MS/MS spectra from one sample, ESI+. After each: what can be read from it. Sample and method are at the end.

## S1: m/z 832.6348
89.0624 (52), 117.0904 (107, C6H13O2+), 133.0863 (404), 134.0900 (75), 159.1059 (40), 175.0930 (49), 177.1138 (135), 184.0706 (36), 184.1698 (57, C11H22NO+), 219.1294 (63), 225.2628 (38), 313.3092 (93, C20H41O2+), 357.3220 (43), 358.3406 (50), 815.6143 (85), 816.6158 (70), 816.7897 (49), 817.5963 (36), 830.5407 (75), 832.6328 (999, C42H90NO14+ precursor)
Assignment: Tentative composition C42H90NO14+. (p = 0.53). RT 8.5 min.

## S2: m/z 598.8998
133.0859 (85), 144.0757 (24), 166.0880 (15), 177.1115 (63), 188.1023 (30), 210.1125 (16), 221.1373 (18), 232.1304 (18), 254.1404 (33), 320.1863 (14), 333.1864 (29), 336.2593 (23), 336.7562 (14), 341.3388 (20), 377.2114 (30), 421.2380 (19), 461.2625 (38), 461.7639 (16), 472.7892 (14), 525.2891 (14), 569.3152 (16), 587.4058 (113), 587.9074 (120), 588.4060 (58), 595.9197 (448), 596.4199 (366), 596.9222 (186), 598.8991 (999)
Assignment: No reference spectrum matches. Formula: undetermined. Low-mass fragments fit 144.0757 C5H10N3O2+. RT 9.2 min.

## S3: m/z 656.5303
131.0700 (32, C6H11O3+), 133.0858 (162), 135.0837 (32), 161.1198 (72, C11H15N+•), 175.1327 (50, C9H19O3+), 177.1100 (96), 221.1399 (59), 239.1526 (80), 263.1542 (46), 309.1870 (30), 313.3021 (39), 327.1973 (31), 357.3357 (86, C22H45O3+), 371.2281 (56, C16H35O9+), 415.2516 (50, C18H39O10+), 551.4479 (31, C30H63O8+ (loss of C4H11NO2)), 566.2539 (49), 572.2163 (34), 639.5043 (349, C34H71O10+ (loss of NH3)), 640.5009 (193, C33H70NO10+ (loss of CH4)), 641.5114 (92), 653.3165 (32), 656.5286 (999, C34H74NO10+ precursor)
Assignment: Tentative composition C34H74NO10+. (p = 0.83). RT 8.6 min.

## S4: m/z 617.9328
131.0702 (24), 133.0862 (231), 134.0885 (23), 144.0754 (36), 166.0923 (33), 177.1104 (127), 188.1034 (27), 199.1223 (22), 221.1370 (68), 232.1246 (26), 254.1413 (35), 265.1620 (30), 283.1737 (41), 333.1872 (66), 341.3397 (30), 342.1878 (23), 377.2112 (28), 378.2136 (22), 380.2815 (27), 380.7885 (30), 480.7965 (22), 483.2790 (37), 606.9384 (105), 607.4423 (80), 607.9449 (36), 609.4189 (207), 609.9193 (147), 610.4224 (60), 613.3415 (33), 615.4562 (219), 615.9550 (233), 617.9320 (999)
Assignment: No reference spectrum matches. Formula: undetermined. Low-mass fragments fit 131.0702 C6H11O3+. RT 9.2 min.

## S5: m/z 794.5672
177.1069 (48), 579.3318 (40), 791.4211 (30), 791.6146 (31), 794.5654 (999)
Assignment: Tentative composition C45H81NO8P+. RT 8.5 min.

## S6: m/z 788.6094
113.1309 (48), 117.0912 (104, C6H13O2+), 133.0848 (343), 169.1924 (30), 177.0856 (45), 177.1131 (104), 184.0743 (43, C12H10NO+), 215.0919 (51), 221.1370 (47), 309.1879 (43), 771.5817 (86, C40H83O13+ (loss of NH3)), 772.5850 (54), 786.4909 (32), 788.6083 (999, C40H86NO13+ precursor)
Assignment: [M+NH4]+ of C40H82O13; a weak lead is CCCCCCCCCCCCCCCCOCCOCCOCCOCCOCCOCCOCCOCCOCCOCCOCCOCCO or something close to it. (p = 0.52). RT 8.5 min.
Candidates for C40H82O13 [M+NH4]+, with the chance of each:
- CCCCCCCCCCCCCCCCOCCOCCOCCOCCOCCOCCOCCOCCOCCOCCOCCOCCO 0.36
- not listed 0.64

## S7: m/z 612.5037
131.0760 (79), 133.0853 (249), 177.1121 (131), 221.1394 (104), 225.2518 (87), 283.1642 (52), 308.1510 (54), 311.2935 (48, C20H39O2+), 313.3057 (174), 357.3326 (77), 371.2305 (69), 494.2661 (67), 507.4273 (73), 595.4771 (768, C32H67O9+ (loss of NH3)), 596.4801 (299), 597.4804 (87), 612.5043 (999, C32H70NO9+ precursor)
Assignment: [M+NH4]+ of C32H66O9; a weak lead is CCCCCCCCCCCCCCCCOCCOCCOCCOCCOCCOCCOCCOCCO or something close to it. Class: Organooxygen compounds. (p = 0.54). RT 8.7 min.
Candidates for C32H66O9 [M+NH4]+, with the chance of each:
- CCCCCCCCCCCCCCCCOCCOCCOCCOCCOCCOCCOCCOCCO 0.54
- not listed 0.46

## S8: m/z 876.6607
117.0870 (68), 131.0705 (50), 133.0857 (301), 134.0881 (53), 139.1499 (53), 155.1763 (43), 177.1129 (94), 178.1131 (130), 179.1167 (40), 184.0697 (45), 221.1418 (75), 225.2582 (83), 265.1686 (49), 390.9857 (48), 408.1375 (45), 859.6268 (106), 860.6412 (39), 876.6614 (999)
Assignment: Tentative composition C44H94NO15+. RT 8.5 min.

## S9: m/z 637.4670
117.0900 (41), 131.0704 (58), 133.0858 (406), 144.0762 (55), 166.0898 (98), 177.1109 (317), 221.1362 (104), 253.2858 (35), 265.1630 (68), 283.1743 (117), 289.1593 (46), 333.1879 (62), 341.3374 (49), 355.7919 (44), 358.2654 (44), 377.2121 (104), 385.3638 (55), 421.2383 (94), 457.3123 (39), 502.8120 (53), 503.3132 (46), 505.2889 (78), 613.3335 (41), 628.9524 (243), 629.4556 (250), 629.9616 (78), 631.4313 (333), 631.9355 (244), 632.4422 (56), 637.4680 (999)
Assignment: Tentative composition C37H65O8+. RT 9.1 min.

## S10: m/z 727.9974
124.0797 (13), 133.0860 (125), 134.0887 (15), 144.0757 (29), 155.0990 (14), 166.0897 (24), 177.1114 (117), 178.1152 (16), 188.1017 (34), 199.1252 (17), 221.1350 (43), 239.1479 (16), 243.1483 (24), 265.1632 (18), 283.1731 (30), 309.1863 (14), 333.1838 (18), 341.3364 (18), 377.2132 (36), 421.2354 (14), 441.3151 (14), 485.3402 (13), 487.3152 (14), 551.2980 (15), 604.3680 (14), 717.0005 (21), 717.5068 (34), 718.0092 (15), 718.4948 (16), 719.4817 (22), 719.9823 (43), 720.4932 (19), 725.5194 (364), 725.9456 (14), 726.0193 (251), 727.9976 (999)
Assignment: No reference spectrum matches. Formula: undetermined. Low-mass fragments fit 144.0757 C5H10N3O2+. RT 9.0 min.

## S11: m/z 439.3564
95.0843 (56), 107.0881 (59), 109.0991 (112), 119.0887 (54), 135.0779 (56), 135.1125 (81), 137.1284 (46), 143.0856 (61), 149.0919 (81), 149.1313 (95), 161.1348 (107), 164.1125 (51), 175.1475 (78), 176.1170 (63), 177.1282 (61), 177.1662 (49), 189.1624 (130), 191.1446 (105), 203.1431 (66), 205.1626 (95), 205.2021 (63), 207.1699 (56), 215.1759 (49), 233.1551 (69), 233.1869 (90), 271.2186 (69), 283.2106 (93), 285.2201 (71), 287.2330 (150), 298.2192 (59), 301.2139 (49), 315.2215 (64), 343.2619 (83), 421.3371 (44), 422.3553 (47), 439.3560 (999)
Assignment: The ion is C30H47O2+. RT 9.2 min.

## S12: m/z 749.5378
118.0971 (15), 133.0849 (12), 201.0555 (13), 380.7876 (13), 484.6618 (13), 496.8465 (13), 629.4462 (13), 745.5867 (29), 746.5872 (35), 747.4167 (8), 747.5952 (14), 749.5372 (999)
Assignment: The ion is C38H78NaO12+. Another ion of the same compound would help confirm this. RT 8.6 min.

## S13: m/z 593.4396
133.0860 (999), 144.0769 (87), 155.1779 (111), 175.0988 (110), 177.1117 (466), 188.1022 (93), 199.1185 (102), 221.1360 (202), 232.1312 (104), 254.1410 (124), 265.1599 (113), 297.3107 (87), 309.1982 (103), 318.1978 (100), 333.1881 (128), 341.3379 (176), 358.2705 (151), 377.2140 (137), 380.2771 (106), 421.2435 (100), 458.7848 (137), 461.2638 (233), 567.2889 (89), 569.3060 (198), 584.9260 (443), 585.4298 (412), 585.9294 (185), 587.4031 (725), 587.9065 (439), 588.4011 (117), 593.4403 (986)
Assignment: Tentative composition C35H61O7+. A better scan would help confirm this. Much of the strong signal is not assigned to this ion. RT 9.1 min.

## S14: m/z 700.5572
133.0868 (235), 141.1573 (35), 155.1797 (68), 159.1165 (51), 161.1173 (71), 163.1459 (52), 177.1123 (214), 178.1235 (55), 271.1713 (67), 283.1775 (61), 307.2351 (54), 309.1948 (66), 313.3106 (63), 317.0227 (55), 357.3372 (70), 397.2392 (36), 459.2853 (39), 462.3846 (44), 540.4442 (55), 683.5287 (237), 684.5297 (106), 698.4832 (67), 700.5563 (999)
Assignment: Tentative composition C36H78NO11+. RT 8.6 min.

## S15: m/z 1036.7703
111.1142 (28), 117.0907 (66, C6H13O2+), 131.0721 (53), 133.0853 (349), 134.0969 (25), 155.1745 (45), 161.1176 (37, C8H17O3+), 175.0936 (90), 177.1107 (172), 178.1126 (39), 183.2155 (34), 221.1384 (39), 253.2912 (50), 260.0649 (35), 381.2577 (32, C29H33+), 386.3737 (52), 554.8649 (27), 1036.7732 (999, C52H110NO18+ precursor)
Assignment: Likely formula C52H106O18 ([M+NH4]+, ion C52H110NO18+). (p = 0.73). RT 9.3 min.
Candidates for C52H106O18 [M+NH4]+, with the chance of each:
- CCCCCCCCCCCCCCCCCCOCCOCCOCCOCCOCCOCCOCCOCCOCCOCCOCCOCCOCCOCCOCCOCCOCCO 0.48
- not listed 0.52

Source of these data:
Sample origin: Alcyonacea (coral)
Instrument: maXis 4G
Preparation in this study: Extracts analysed on a maXis 4G Q-TOF mass spectrometer.
Material: coral extract
Method: maXis 4G, LC-MS/MS
Data set: SIO coral
